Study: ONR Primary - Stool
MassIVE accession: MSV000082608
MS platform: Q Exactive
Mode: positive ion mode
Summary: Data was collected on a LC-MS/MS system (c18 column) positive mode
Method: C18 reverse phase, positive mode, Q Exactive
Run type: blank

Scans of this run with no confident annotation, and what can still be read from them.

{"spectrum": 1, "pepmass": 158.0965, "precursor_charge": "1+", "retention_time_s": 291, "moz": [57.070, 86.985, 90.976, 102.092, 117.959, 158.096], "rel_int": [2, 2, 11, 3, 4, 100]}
No formula scored well. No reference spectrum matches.

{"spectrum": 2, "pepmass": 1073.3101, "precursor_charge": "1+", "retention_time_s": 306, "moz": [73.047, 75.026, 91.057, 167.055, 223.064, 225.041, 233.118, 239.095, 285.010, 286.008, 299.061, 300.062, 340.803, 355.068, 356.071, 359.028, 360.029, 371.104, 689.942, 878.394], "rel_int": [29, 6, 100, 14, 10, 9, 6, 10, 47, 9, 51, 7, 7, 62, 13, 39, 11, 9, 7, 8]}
Likely siloxane background ion. (p = 0.95)

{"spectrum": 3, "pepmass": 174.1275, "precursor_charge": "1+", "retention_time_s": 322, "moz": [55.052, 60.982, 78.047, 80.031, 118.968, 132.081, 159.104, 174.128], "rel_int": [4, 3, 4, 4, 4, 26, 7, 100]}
Ion C12H16N+, likely [M+H]+ of C12H15N; structure open. (p = 0.88).
Candidates, with the chance of each: 6-(3-methylphenyl)-2,3,4,5-tetrahydropyridine, Cc1cccc(C2=NCCCC2)c1 as [M+H]+ 14% | Pentedrone, CCCC(NC)C(=O)c1ccccc1 as [M+H-H2O]+ 5% | 2-ethynyl-1,3-dimethyl-4,5,6,7-tetrahydroisoindole, C#Cn1c(C)c2c(c1C)CCCC2 as [M+H]+ 4% | none of these 77%
Peak assignments: 78.047 C6H6+• | 132.081 C9H10N+ (C3H6 lost) | 159.104 C11H13N+• | 174.128 precursor

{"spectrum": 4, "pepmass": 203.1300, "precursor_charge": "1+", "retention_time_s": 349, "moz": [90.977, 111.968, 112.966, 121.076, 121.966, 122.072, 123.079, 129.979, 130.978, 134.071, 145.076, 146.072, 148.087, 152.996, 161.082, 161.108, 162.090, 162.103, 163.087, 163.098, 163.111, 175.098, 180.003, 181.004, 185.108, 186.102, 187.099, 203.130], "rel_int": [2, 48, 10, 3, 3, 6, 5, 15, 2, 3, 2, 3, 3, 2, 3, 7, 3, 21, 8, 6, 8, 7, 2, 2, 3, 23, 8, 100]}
Ion formula C11H15N4+; adduct and structure open. This scan alone may not settle the call.

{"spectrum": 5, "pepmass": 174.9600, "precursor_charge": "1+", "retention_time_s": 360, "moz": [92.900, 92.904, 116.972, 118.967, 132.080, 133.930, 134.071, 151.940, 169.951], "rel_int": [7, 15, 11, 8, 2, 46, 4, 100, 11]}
Likely inorganic or metal-containing ion. (p = 0.80)

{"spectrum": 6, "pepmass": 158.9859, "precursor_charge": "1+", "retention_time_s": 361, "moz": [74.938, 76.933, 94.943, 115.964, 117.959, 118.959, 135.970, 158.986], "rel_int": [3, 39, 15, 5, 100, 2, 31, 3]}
Likely inorganic or metal-containing ion. (p = 0.80)

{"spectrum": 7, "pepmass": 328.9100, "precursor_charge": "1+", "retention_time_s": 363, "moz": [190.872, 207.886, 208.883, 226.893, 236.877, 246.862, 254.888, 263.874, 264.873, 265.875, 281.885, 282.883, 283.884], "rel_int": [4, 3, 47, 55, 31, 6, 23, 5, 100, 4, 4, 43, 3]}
Likely inorganic or metal-containing ion. (p = 0.80)

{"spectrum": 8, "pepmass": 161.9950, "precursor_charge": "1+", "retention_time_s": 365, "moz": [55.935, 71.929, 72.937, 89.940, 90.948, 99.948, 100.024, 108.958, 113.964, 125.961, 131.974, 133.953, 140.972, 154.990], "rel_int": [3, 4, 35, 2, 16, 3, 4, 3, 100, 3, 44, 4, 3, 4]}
Likely inorganic or metal-containing ion. (p = 0.80)

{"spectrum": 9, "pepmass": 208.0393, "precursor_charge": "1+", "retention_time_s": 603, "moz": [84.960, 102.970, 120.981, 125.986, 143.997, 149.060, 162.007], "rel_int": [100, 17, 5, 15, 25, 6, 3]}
Reads as calcium adduct ion (CaC7H10N3O2+). (p = 0.80)

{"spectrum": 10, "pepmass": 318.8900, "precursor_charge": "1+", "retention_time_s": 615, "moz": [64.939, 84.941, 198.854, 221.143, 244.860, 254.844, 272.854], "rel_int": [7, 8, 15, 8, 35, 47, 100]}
Likely inorganic or metal-containing ion. (p = 0.80)

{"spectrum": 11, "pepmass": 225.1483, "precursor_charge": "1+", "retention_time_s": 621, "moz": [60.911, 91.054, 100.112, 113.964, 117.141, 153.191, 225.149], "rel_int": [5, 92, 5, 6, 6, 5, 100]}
Ion C13H21O3+, likely [M+H]+ of C13H20O3; structure open. (p = 0.73).
Peak assignments: 91.054 C7H7+ | 225.149 precursor

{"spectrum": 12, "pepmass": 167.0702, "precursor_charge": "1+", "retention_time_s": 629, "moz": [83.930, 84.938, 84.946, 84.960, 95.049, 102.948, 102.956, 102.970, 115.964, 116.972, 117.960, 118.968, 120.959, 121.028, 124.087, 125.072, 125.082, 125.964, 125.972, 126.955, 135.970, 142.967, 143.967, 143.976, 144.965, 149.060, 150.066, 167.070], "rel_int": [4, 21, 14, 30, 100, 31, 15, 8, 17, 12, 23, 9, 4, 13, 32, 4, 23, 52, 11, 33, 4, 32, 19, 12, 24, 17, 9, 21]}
[M+H]+ of C9H10O3; a weak lead is 4-ethoxybenzoic acid, CCOc1ccc(C(=O)O)cc1 or something close to it. Much of the strong signal is not assigned to this ion.

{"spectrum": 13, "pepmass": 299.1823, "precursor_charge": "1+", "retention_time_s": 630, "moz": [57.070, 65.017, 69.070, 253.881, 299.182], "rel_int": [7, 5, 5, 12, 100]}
Ion formula C14H28NaO5+; adduct and structure open. Another ion of the same compound would help confirm this.

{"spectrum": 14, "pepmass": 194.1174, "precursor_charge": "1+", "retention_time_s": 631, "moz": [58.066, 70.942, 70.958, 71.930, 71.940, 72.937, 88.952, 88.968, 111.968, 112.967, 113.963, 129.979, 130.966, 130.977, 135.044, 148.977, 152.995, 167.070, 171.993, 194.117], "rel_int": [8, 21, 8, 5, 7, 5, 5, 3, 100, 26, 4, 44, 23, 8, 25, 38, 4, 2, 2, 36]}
Ion C11H16NO2+, likely [M]+ of C11H16NO2; structure open. Much of the strong signal is not assigned to this ion.

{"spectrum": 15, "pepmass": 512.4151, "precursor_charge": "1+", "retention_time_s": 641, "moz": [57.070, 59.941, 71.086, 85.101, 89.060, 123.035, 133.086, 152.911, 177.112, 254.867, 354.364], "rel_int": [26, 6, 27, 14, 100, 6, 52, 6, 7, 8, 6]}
[M+NH4]+ of C26H54O8; a weak lead is Dodecylheptaglycol, CCCCCCCCCCCCOCCOCCOCCOCCOCCOCCOCCO or something close to it. (p = 0.51).
Candidates for C26H54O8 [M+NH4]+, with the chance of each: Dodecylheptaglycol, CCCCCCCCCCCCOCCOCCOCCOCCOCCOCCOCCO 51% | none of these 49%
Peak assignments: 57.070 C4H9+ | 71.086 C5H11+ | 85.101 C6H13+ | 89.060 C4H9O2+ | 133.086 C6H13O3+ | 177.112 C8H17O4+
